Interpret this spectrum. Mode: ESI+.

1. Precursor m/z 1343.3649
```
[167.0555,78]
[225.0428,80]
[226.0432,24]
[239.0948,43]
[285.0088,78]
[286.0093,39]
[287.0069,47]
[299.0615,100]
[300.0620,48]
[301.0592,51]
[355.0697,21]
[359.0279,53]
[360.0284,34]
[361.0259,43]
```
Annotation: Likely siloxane background ion. tR 3850 s.

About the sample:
Species: Theonella swinhoei
MS platform: Q Exactive
Sample metadata: strain: yellow chemotype
Project: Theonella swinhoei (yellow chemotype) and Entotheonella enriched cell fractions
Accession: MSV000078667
